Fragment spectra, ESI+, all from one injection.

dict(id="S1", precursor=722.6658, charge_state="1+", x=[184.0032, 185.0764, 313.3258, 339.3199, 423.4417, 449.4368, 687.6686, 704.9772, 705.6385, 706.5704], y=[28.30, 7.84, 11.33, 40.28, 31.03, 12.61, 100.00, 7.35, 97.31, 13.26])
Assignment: Precursor loses NH3 to 705.6385. Main product ions: 705.6385 C45H85O5+, 449.4368 C30H57O2+. Best ion formula, uncertain: C45H88NO5+. Retention time: 3954 s.

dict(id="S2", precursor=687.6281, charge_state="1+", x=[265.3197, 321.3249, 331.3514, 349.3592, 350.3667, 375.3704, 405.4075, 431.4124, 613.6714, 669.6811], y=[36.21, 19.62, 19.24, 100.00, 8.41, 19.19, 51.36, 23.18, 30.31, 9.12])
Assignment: Ion formula C45H83O4+; adduct and structure open. A better scan would help confirm this. Retention time: 3957 s.

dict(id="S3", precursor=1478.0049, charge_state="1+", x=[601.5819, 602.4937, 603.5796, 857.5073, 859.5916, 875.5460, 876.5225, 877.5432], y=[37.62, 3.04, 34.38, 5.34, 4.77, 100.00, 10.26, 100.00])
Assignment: Best ion formula, uncertain: C81H148NaO17P2+. A better scan would help confirm this. Much of the strong signal is not assigned to this ion. Retention time: 3960 s.

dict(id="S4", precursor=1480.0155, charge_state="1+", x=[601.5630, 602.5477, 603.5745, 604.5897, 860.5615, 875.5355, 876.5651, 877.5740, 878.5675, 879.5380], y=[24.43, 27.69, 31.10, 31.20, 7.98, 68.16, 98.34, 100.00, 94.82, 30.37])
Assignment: Best ion formula, uncertain: C81H148NaO17P2+. The selected precursor is its M+2 isotope peak. Retention time: 3963 s.

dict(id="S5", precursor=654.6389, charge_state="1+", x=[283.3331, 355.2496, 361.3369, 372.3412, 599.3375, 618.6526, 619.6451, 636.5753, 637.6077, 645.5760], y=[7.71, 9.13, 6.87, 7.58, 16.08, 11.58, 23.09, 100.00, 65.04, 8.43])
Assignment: Best ion formula, uncertain: C41H84NO4+. A better scan would help confirm this. Retention time: 3963 s.

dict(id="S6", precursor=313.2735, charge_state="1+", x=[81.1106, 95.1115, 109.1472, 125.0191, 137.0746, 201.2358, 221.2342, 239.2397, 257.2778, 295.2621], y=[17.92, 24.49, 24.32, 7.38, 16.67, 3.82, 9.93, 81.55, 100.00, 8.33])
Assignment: Ion formula C19H37O3+; adduct and structure open. A better scan would help confirm this. Much of the strong signal is not assigned to this ion. Retention time: 3964 s.

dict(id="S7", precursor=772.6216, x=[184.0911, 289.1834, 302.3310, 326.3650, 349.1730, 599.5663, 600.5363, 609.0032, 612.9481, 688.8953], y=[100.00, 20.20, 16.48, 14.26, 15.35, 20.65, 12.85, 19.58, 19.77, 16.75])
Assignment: Best ion formula, uncertain: C44H87NO7P+. Retention time: 3967 s.

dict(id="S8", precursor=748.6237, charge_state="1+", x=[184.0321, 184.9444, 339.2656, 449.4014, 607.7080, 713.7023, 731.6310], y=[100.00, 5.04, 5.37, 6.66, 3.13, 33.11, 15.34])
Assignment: Best ion formula, uncertain: C42H87NO7P+. A better scan would help confirm this. Retention time: 3967 s.

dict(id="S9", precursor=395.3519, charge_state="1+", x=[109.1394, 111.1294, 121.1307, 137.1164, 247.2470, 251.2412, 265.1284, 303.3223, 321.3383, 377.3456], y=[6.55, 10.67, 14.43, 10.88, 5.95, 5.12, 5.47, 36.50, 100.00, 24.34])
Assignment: Ion formula C25H47O3+; adduct and structure open. A better scan would help confirm this. Retention time: 3968 s.

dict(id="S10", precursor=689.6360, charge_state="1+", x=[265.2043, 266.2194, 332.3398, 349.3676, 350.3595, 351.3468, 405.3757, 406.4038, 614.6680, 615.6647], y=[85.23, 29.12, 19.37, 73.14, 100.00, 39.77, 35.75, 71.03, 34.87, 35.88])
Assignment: Best ion formula, uncertain: C45H83O4+. The selected precursor is its M+2 isotope peak. Retention time: 3968 s.

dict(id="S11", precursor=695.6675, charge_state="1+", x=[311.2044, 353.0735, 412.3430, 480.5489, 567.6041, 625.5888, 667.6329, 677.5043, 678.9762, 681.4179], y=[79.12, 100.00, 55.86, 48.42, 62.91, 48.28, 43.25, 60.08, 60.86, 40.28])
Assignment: Best ion formula, uncertain: C43H87N2O4+. A better scan would help confirm this. Retention time: 3974 s.

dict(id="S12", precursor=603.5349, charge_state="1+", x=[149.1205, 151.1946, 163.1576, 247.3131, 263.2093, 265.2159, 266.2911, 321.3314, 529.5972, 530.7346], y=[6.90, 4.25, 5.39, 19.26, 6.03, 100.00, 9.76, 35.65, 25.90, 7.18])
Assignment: Best ion formula, uncertain: C39H71O4+. Retention time: 3975 s.

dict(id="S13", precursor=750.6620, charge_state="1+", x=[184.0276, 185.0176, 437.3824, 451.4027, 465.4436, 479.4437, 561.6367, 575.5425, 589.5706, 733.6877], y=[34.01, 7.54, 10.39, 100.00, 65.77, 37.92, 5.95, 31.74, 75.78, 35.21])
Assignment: Fragments: 589.5706 C43H73+, 575.5425 C38H71O3+, 479.4437 C31H59O3+. Best ion formula, uncertain: C46H88NO6+. Retention time: 3976 s.

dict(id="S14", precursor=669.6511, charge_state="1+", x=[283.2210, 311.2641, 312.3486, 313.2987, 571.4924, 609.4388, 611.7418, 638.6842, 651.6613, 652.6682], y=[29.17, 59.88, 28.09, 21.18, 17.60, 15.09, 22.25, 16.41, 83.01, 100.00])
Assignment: Best ion formula, uncertain: C41H85N2O4+. This ion alone may not settle the call. Retention time: 3978 s.

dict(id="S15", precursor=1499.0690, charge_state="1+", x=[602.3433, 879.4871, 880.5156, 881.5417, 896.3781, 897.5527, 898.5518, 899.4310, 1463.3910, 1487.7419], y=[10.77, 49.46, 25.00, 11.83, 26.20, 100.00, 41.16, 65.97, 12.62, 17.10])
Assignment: Best ion formula, uncertain: C83H154NO17P2+. Much of the strong signal is not assigned to this ion. Retention time: 3981 s.

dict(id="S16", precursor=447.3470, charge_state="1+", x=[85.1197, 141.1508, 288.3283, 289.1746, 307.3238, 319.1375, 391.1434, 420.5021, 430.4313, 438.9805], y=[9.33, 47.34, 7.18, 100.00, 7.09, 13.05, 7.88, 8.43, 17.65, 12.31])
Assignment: Best ion formula, uncertain: C28H47O4+. Much of the strong signal is not assigned to this ion. Retention time: 3984 s.

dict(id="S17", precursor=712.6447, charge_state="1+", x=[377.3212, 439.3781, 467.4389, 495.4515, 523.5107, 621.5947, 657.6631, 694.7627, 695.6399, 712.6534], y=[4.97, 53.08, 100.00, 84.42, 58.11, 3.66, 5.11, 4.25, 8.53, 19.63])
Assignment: Fragment formulas: 523.5107 C34H67O3+, 439.3781 C27H51O4+, 377.3212 C28H41+. Ion formula C43H86NO6+; adduct and structure open. Retention time: 3992 s.

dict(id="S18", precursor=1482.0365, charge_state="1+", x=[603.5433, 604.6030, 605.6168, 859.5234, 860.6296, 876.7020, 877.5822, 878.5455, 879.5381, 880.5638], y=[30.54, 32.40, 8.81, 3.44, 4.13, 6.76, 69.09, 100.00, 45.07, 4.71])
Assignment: Best ion formula, uncertain: C81H150NaO17P2+. The selected precursor is its M+2 isotope peak. Retention time: 3993 s.

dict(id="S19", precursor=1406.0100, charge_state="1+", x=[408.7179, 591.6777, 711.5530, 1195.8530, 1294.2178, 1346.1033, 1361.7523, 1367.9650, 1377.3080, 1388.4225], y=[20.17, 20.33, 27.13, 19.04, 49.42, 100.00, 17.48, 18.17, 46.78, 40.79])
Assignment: Best ion formula, uncertain: C77H147O17P2+. This ion alone may not settle the call. Much of the strong signal is not assigned to this ion. Retention time: 3994 s.

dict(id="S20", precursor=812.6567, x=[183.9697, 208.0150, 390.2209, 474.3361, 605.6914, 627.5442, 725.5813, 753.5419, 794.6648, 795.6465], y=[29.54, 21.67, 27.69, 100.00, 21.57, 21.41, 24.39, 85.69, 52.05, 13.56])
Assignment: Best ion formula, uncertain: C47H91NO7P+. A better scan would help confirm this. Retention time: 3999 s.

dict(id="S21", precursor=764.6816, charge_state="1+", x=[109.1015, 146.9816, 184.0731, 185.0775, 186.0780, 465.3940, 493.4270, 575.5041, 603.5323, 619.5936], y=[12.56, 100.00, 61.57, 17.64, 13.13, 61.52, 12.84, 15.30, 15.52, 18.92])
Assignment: By mass alone: 109.1015 C8H13+. No confident formula. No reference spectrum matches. Retention time: 4007 s.

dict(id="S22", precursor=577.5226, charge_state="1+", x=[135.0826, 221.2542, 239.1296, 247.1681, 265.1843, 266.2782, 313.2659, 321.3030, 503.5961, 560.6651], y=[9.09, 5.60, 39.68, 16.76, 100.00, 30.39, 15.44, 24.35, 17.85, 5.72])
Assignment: Ion formula C37H69O4+; adduct and structure open. A better scan would help confirm this. Retention time: 4011 s.

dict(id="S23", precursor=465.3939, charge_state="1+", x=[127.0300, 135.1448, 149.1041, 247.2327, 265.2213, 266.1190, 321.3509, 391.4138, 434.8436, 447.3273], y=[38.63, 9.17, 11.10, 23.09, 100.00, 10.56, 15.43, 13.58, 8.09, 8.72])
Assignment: Ion formula C29H53O4+; adduct and structure open. A better scan would help confirm this. Retention time: 4017 s.

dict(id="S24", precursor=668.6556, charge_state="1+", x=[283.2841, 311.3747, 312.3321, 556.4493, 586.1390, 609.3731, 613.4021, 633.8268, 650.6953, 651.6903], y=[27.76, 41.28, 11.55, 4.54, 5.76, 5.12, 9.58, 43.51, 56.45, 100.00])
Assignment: Best ion formula, uncertain: C42H86NO4+. A better scan would help confirm this. Much of the strong signal is not assigned to this ion. Retention time: 4019 s.

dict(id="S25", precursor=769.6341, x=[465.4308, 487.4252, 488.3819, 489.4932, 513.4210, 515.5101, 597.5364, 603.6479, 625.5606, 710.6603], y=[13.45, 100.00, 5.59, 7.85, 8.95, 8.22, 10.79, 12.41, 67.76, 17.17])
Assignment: Best ion formula, uncertain: C47H86NaO6+. A better scan would help confirm this. Retention time: 4020 s.

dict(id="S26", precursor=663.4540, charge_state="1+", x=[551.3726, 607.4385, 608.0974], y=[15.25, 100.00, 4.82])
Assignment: Ion formula C42H64O4P+; adduct and structure open. A better scan would help confirm this. Much of the strong signal is not assigned to this ion. Retention time: 4026 s.

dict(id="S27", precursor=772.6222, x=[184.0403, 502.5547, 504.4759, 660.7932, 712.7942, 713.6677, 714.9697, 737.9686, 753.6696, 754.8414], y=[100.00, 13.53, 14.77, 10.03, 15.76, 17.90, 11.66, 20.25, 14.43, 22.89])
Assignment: Best ion formula, uncertain: C44H87NO7P+. Retention time: 4028 s.

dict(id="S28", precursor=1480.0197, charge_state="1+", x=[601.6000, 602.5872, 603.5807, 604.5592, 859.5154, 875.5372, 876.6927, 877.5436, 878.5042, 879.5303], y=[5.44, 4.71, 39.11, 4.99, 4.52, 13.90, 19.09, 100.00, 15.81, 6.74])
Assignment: Best ion formula, uncertain: C81H150NaO17P2+. A better scan would help confirm this. Much of the strong signal is not assigned to this ion. Retention time: 4030 s.

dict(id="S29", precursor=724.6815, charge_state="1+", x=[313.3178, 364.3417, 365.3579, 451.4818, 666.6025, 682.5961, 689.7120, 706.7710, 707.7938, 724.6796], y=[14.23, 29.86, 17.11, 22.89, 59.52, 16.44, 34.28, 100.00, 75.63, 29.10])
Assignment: Best ion formula, uncertain: C45H90NO5+. A better scan would help confirm this. Much of the strong signal is not assigned to this ion. Retention time: 4032 s.

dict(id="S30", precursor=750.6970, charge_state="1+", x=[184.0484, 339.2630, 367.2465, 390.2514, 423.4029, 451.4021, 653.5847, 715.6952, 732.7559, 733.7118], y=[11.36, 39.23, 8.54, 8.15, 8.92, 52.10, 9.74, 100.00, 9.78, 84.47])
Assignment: Best ion formula, uncertain: C47H92NO5+. A better scan would help confirm this. Much of the strong signal is not assigned to this ion. Retention time: 4035 s.

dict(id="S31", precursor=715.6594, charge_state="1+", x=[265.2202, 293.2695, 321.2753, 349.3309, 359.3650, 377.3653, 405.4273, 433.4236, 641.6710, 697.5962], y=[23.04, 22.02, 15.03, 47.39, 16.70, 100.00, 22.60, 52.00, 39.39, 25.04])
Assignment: Ion formula C47H87O4+; adduct and structure open. A better scan would help confirm this. Retention time: 4036 s.

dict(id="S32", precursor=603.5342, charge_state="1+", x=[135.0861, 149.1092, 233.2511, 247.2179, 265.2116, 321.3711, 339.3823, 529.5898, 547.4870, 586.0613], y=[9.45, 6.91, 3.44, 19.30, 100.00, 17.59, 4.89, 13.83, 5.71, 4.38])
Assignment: Ion formula C39H71O4+; adduct and structure open. A better scan would help confirm this. Retention time: 4037 s.

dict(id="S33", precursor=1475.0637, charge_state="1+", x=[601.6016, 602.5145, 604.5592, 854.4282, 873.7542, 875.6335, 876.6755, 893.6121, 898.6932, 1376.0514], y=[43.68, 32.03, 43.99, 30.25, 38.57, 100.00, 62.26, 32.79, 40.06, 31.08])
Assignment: Best ion formula, uncertain: C81H154NO17P2+. This ion alone may not settle the call. Much of the strong signal is not assigned to this ion. Retention time: 4039 s.

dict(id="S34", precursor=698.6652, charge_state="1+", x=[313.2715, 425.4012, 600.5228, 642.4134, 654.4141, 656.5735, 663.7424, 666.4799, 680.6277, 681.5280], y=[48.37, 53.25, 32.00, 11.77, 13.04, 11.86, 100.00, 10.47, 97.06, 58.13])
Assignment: Best ion formula, uncertain: C43H88NO5+. Retention time: 4041 s.

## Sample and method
Organism or sample type: Homo sapiens
MS platform: LTQ Orbitrap Velos
Study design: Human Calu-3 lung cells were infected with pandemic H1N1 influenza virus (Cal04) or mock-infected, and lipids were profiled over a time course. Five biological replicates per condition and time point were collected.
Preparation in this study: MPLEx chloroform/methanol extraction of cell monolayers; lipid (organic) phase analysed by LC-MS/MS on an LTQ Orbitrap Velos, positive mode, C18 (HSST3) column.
Sample metadata: treatment: mock infection; material: cultured lung cells, lipid extract; strain: Calu-3; time: 36 h; extract: MPLEx chloroform/methanol, organic phase (lipids); method: lipidomics LC-MS/MS, positive mode, C18 column, LTQ Orbitrap Velos
Data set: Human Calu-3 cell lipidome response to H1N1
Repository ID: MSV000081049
